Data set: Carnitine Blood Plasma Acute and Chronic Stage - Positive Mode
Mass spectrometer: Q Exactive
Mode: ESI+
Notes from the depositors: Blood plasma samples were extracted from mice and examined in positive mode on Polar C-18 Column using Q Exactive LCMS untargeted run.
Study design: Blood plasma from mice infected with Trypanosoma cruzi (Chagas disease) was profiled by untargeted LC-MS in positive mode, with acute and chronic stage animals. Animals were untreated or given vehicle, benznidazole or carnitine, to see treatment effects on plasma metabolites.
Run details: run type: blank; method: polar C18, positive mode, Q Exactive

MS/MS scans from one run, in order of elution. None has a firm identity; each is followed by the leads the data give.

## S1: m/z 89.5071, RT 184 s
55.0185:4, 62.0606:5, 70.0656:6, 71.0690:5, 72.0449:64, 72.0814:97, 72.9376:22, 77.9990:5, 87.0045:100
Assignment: No confident formula. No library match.

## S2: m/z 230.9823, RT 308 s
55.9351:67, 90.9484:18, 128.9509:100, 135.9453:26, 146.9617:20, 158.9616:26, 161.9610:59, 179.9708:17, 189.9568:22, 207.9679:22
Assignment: Likely inorganic or metal-containing ion. (p = 0.80)

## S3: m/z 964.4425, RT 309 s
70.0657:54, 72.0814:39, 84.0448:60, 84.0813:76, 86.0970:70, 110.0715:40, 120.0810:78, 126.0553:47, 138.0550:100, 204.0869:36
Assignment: By mass alone: 126.0553 C6H8NO2+, 120.0810 C8H10N+, 110.0715 C5H8N3+, 86.0970 C5H12N+, 84.0813 C5H10N+, 84.0448 C4H6NO+, 72.0814 C4H10N+, 70.0657 C4H8N+. No confident formula. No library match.

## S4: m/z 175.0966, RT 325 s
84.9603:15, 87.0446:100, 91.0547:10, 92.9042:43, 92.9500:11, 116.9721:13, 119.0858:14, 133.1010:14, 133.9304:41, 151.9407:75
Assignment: Tentative composition C8H15O4+. Some main peaks are unassigned, so the spectrum may be mixed.

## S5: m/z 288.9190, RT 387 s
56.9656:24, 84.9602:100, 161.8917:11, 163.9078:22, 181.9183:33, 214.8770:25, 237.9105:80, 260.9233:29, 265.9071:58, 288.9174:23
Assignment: Likely inorganic or metal-containing ion. (p = 0.80)

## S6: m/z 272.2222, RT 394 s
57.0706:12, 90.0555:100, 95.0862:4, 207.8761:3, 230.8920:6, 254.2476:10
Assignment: Tentatively the lipid FA 12:0 amide of alanine (C15H29NO3, [M+H]+). (p = 0.89).
Peaks: 90.0555: C3H8NO2+; 57.0706: C4H9+

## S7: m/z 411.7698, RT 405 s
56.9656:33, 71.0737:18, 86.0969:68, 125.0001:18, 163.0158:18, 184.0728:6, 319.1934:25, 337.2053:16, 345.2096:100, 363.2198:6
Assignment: By mass alone: 86.0969 C5H12N+. No confident formula. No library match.

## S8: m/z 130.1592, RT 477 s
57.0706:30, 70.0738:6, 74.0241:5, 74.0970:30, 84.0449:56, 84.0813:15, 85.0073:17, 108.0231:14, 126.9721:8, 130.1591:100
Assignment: Ion formula C8H20N+; adduct and structure open.

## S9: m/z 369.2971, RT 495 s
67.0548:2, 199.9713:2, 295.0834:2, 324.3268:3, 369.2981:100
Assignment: Tentative composition C20H42NaO4+. Another ion of the same compound would help confirm this.

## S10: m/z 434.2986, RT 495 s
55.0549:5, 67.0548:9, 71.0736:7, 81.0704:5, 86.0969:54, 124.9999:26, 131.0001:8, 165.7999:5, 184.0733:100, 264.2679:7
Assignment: By mass alone: 86.0969 C5H12N+, 67.0548 C5H7+. No confident formula. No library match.

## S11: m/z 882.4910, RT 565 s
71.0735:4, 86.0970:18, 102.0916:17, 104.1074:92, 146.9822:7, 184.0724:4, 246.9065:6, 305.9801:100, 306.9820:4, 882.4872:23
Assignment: By mass alone: 104.1074 C5H14NO+, 102.0916 C5H12NO+, 86.0970 C5H12N+. No confident formula. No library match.

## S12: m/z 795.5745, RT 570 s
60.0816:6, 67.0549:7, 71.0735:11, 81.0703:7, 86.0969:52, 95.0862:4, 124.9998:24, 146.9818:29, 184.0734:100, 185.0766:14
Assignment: By mass alone: 86.0969 C5H12N+, 81.0703 C6H9+, 67.0549 C5H7+, 60.0816 C3H10N+. No confident formula. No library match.

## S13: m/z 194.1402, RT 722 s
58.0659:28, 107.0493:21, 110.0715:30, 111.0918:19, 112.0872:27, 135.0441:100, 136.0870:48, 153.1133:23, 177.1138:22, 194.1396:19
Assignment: Tentative composition C9H16N5+. (p = 0.83).
Peaks: 194.1396: C9H16N5+ (precursor); 153.1133: C7H13N4+; 136.0870: C7H10N3+; 112.0872: C5H10N3+; 111.0918: C6H11N2+; 110.0715: C5H8N3+; 58.0659: C3H8N+

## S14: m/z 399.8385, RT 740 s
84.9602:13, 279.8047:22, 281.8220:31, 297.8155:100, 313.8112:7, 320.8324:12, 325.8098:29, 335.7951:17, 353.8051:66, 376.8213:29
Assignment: Likely inorganic or metal-containing ion. (p = 0.65)

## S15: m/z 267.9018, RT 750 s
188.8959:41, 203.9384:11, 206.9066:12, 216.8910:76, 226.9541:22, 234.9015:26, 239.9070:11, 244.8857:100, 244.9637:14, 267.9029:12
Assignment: Likely inorganic or metal-containing ion. (p = 0.80)
